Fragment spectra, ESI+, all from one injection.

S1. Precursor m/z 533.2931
461.2725:100[C21H42NaO9+ (loss of C3H4O2)] 533.2938:65[precursor] 389.2511:24[C18H38NaO7+ (loss of C6H8O4)] 501.3054:2
What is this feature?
Tentative composition C24H46NaO11+. Retention time: 1042 s.

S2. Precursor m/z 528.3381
131.0705:100[C6H11O3+] 59.0494:74[C3H7O+] 103.0755:19[C5H11O2+] 117.0912:9[C6H13O2+] 87.0442:5[C4H7O2+] 115.0755:5[C6H11O2+] 57.0337:3 175.1332:3 89.0599:2 189.1123:2 85.0650:2 101.0599:2 99.0806:2 133.0860:1 528.3375:1[precursor] 101.0963:1 211.1697:1 97.0647:1
Best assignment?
Ion C24H50NO11+, likely [M+NH4]+ of C24H46O11; structure open. Retention time: 1047 s.

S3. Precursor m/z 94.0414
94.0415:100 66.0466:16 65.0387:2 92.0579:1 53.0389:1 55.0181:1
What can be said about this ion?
Precursor loses CO to 66.0466. Fragments with one fitting formula: 65.0387 C5H5+, 53.0389 C4H5+. No confident formula. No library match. Retention time: 1036 s.

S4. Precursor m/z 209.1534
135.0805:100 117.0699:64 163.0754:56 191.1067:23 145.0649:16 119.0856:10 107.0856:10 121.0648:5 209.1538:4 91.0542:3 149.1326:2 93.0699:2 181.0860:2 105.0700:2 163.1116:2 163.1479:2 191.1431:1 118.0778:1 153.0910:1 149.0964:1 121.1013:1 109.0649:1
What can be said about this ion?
The ion is C13H21O2+. Some main peaks are unassigned, so the spectrum may be mixed. Retention time: 1039 s.

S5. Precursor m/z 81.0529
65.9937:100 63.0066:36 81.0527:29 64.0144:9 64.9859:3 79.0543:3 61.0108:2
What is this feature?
Tentative composition C5H6N+. What was isolated is the M+1 isotope of that ion. Retention time: 1048 s.

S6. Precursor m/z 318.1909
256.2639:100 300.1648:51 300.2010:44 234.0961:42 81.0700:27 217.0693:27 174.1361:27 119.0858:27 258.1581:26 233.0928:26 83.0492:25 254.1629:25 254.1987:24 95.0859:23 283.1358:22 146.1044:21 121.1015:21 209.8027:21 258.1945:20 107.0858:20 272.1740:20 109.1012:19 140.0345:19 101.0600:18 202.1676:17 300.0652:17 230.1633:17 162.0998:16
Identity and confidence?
Fragments with one fitting formula: 121.1015 C9H13+, 119.0858 C9H11+, 109.1012 C8H13+, 107.0858 C8H11+, 101.0600 C5H9O2+, 95.0859 C7H11+, 83.0492 C5H7O+, 81.0700 C6H9+. No confident formula. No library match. Retention time: 1045 s.

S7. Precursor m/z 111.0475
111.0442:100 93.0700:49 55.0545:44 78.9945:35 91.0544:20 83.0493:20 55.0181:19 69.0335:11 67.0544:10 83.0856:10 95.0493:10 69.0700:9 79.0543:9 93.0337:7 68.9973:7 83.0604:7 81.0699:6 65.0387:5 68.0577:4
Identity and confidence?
No confident formula. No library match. Retention time: 1044 s.

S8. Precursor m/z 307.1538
289.1796:100 85.0649:82[C5H9O+] 289.1248:63 307.1520:60[precursor] 137.1326:30[C10H17+ (loss of C7H6O5)] 261.1848:25 107.0856:25[C8H11+] 275.1629:25 271.1690:22 243.1200:22 261.1288:20 247.1692:20 121.1014:19[C9H13+ (loss of C8H10O5)] 223.1334:19[C13H19O3+ (loss of C4H4O2)] 109.1013:18[C8H13+ (loss of C9H10O5)] 81.0700:18[C6H9+] 95.0858:18[C7H11+] 229.1050:16 169.0865:16[C9H13O3+ (loss of C8H10O2)] 243.1743:15 289.0862:14 289.1418:14 229.1591:14[C16H21O+ (loss of CH2O4)] 135.1169:14[C10H15+ (loss of C7H8O5)] 119.0857:14[C9H11+ (loss of C8H12O5)] 137.0964:13[C9H13O+ (loss of C8H10O4)] 247.1121:13 189.0733:13
Annotation?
Tentative composition C17H23O5+. This scan alone may not settle the call. Retention time: 1037 s.

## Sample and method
Mass spectrometer: Q Exactive HF
Study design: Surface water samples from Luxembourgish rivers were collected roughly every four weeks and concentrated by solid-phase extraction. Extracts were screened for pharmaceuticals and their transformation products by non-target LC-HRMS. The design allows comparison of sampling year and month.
Method: LC-HRMS Q Exactive HF, positive mode
Material: river surface water
Extract: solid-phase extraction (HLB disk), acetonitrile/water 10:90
Setting: river, Luxembourg monitoring
Study: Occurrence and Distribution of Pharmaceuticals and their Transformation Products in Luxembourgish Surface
